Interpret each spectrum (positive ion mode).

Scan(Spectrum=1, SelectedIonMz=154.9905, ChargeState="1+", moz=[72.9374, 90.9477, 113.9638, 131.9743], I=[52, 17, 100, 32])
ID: Likely inorganic or metal-containing ion. RT = 2.1 min

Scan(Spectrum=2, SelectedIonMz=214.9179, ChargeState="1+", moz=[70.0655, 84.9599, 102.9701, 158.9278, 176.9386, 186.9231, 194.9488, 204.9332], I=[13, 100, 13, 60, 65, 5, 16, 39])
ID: Likely inorganic or metal-containing ion. RT = 2.1 min

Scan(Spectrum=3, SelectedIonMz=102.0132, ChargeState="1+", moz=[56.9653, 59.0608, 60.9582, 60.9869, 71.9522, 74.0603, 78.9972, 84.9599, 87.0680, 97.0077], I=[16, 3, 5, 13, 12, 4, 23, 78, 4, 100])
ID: Likely inorganic or metal-containing ion. RT = 2.2 min

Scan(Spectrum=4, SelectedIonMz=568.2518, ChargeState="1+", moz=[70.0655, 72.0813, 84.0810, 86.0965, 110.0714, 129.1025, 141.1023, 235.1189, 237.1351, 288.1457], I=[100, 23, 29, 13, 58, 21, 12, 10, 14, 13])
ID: Best ion formula, uncertain: C27H34N7O7+. RT = 2.4 min.
Annotated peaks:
- 70.0655: C4H8N+
- 72.0813: C4H10N+
- 84.0810: C5H10N+
- 86.0965: C5H12N+
- 110.0714: C5H8N3+
- 129.1025: C6H13N2O+
- 141.1023: C7H13N2O+
- 235.1189: C11H15N4O2+
- 237.1351: C11H17N4O2+
- 288.1457: C14H18N5O2+

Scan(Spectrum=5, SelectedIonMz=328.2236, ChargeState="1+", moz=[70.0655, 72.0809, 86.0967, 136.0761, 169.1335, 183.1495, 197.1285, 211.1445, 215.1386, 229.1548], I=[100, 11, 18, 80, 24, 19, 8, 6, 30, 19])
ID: Tentatively Ile-Pro-Val, CCC(C)C(N)C(=O)N1CCCC1C(=O)NC(C(=O)O)C(C)C or a related isomer (C16H29N3O4, [M+H]+). RT = 2.4 min.
Annotated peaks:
- 70.0655: C4H8N+
- 72.0809: C4H10N+
- 86.0967: C5H12N+
- 136.0761: C8H10NO+
- 169.1335: C9H17N2O+
- 183.1495: C10H19N2O+
- 197.1285: C10H17N2O2+
- 211.1445: C11H19N2O2+
- 215.1386: C10H19N2O3+
- 229.1548: C11H21N2O3+ loss of C5H9NO

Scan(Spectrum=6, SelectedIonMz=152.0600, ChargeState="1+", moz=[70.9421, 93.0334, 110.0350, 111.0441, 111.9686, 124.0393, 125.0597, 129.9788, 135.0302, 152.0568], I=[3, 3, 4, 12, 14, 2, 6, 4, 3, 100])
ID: Small ions: 124.0393 C6H6NO2+, 111.0441 C6H7O2+. RT = 2.4 min

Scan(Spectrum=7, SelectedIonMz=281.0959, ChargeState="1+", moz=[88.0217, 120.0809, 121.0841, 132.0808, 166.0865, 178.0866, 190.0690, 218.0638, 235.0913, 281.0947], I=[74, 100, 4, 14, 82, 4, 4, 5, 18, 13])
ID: [M+H]+ of C13H16N2O3S; probably 3-phenyl-2-(1,3-thiazolidine-4-carbonylamino)propanoic acid, O=C(O)C(Cc1ccccc1)NC(=O)C1CSCN1 or a near isomer. Class: Carboxylic acids and derivatives. RT = 2.4 min.
Candidates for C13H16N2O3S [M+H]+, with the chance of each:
- 3-phenyl-2-(1,3-thiazolidine-4-carbonylamino)propanoic acid, O=C(O)C(Cc1ccccc1)NC(=O)C1CSCN1, p=0.71
- not listed, p=0.29
Annotated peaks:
- 88.0217: C3H6NS+
- 120.0809: C8H10N+
- 132.0808: C9H10N+
- 166.0865: C9H12NO2+
- 178.0866: C10H12NO2+
- 190.0690: C11H12NS+ loss of C2H5NO3
- 218.0638: C12H12NOS+ loss of CH5NO2
- 281.0947: C13H17N2O3S+ precursor

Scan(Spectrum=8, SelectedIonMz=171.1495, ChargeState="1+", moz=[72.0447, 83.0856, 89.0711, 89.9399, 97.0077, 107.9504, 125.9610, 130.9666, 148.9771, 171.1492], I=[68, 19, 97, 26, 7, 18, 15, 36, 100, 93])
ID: Best ion formula, uncertain: C9H19N2O+. RT = 2.4 min

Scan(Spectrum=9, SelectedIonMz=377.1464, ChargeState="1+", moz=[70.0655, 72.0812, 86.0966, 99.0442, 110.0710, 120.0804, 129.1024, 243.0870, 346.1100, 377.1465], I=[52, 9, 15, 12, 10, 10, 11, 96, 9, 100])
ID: [M+H]+ of C17H20N4O6, probably Riboflavin, Cc1cc2nc3c(=O)[nH]c(=O)nc-3n(CC(O)C(O)C(O)CO)c2cc1C. Class: Pteridines and derivatives. RT = 2.5 min.
Candidates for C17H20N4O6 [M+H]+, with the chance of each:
- Riboflavin, Cc1cc2nc3c(=O)[nH]c(=O)nc-3n(CC(O)C(O)C(O)CO)c2cc1C, p=0.70
- Cc1cc2nc(-c3nnco3)c(=O)n(CC(O)C(O)C(O)CO)c2cc1C, p=0.08
- Cc1cccc2c1nc1c(=O)n(C)c(=O)nc-1n2CC(O)C(O)C(O)CO, p=0.07
- Cc1cc2nc3[nH]c(=O)n(CC(O)C(O)C(O)CO)c(=O)c3nc2cc1C, p=0.06
- not listed, p=0.09
Annotated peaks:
- 70.0655: C4H8N+
- 72.0812: C4H10N+
- 86.0966: C5H12N+
- 99.0442: C5H7O2+
- 110.0710: C5H8N3+
- 120.0804: C8H10N+
- 129.1024: C6H13N2O+
- 377.1465: C17H21N4O6+ precursor

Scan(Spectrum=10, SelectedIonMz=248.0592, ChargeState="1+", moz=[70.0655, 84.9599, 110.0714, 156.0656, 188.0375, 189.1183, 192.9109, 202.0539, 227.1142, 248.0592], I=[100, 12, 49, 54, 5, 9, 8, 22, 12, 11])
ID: Precursor loses CH2O2 to 202.0539. Small ions: 156.0656 C7H10NO3+, 110.0714 C5H8N3+, 70.0655 C4H8N+. RT = 2.5 min

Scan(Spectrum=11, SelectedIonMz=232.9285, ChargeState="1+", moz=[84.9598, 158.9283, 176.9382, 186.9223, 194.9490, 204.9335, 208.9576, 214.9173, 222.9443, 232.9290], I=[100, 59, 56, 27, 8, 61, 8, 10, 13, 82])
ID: Likely inorganic or metal-containing ion. RT = 2.5 min

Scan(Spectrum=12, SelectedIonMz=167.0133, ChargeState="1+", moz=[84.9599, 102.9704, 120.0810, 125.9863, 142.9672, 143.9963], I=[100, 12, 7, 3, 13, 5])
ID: Reads as calcium adduct ion (CaC5H7N2O2+). RT = 2.6 min

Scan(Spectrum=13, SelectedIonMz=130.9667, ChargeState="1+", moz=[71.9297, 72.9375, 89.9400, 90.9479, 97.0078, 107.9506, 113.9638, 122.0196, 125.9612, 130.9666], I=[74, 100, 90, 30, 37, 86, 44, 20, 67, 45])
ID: Reads as iron adduct ion (FeC2H5NO2+). RT = 2.6 min

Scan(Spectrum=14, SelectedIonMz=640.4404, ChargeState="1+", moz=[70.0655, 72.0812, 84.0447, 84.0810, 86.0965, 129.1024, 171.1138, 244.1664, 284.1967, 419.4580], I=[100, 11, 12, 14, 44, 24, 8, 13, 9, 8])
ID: Likely formula C31H57N7O7 ([M+H]+, ion C31H58N7O7+). RT = 2.6 min.
Annotated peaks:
- 70.0655: C4H8N+
- 72.0812: C4H10N+
- 84.0447: C4H6NO+
- 84.0810: C5H10N+
- 86.0965: C5H12N+
- 129.1024: C6H13N2O+
- 171.1138: C8H15N2O2+
- 244.1664: C11H22N3O3+
- 284.1967: C14H26N3O3+

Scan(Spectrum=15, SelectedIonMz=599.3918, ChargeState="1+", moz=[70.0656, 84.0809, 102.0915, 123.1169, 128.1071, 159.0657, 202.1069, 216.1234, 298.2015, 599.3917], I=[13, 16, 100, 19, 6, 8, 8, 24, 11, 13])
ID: Small ions: 128.1071 C7H14NO+, 123.1169 C9H15+, 102.0915 C5H12NO+, 84.0809 C5H10N+, 70.0656 C4H8N+. RT = 2.6 min

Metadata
Species: Mus musculus
MS platform: Q Exactive
Preparation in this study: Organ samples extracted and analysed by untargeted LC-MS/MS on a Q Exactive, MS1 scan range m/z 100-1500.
Material: spleen
Sex: female
Study: ABX 3D Mouse Plates 22-28
